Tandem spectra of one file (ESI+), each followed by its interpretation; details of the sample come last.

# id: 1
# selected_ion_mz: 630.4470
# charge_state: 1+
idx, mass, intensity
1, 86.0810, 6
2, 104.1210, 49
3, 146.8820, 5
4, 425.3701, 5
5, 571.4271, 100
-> Ion formula probably C32H66NNaO7P+. Another ion of the same compound would help confirm this. Some main peaks are unassigned, so the spectrum may be mixed. RT = 1317 s

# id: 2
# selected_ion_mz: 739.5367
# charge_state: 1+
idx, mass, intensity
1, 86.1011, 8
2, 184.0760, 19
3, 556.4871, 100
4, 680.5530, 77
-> A weak lead: SM 34:2;O3, C39H77N2O7P, [M+Na]+. Another ion of the same compound would help confirm this. RT = 1317 s.
Annotated peaks: 184.0760 C12H10NO+

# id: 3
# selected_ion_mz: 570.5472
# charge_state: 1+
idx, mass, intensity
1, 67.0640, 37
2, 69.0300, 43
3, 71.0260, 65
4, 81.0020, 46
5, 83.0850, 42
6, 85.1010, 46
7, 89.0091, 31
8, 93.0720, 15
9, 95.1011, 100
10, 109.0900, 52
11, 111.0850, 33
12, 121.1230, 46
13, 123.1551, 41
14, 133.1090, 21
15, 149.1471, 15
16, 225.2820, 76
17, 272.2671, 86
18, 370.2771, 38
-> Formula: undetermined. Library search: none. RT = 1318 s

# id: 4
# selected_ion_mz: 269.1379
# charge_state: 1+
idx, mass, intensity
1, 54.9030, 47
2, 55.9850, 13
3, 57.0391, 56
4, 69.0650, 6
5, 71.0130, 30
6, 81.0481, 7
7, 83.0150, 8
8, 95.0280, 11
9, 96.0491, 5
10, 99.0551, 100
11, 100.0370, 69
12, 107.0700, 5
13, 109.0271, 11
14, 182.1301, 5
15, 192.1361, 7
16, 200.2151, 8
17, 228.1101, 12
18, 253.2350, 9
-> Formula: undetermined. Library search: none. RT = 1318 s

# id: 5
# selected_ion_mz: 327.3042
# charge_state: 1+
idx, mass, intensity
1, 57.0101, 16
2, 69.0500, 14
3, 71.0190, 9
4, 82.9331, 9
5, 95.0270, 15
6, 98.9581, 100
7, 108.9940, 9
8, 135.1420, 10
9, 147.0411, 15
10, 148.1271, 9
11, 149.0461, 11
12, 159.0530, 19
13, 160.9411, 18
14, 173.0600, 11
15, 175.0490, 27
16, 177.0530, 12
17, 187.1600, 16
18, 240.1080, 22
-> Ion formula probably C24H39+. This scan alone may not settle the call. Some main peaks are unassigned, so the spectrum may be mixed. RT = 1318 s

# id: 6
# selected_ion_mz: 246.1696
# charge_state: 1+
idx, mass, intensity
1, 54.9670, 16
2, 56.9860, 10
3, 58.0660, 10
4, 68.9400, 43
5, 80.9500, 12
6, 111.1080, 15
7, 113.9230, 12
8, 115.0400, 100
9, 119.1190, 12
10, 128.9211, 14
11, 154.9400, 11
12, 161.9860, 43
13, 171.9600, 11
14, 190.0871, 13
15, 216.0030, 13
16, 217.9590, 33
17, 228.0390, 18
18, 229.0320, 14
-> Ion formula probably C12H24NO4+. This scan alone may not settle the call. Some main peaks are unassigned, so the spectrum may be mixed. RT = 1319 s

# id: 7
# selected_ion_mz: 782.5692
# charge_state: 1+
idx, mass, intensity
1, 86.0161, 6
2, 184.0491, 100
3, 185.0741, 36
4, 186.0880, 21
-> Ion formula probably C44H81NO8P+. RT = 1320 s.
Annotated peaks: 186.0880 C5H17NO4P+

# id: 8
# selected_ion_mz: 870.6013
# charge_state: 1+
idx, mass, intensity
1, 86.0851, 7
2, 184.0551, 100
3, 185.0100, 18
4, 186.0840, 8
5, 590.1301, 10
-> The ion is C51H85NO8P+. This scan alone may not settle the call. Some main peaks are unassigned, so the spectrum may be mixed. RT = 1321 s

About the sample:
Source: Homo sapiens
Instrument: Orbitrap Eclipse
Preparation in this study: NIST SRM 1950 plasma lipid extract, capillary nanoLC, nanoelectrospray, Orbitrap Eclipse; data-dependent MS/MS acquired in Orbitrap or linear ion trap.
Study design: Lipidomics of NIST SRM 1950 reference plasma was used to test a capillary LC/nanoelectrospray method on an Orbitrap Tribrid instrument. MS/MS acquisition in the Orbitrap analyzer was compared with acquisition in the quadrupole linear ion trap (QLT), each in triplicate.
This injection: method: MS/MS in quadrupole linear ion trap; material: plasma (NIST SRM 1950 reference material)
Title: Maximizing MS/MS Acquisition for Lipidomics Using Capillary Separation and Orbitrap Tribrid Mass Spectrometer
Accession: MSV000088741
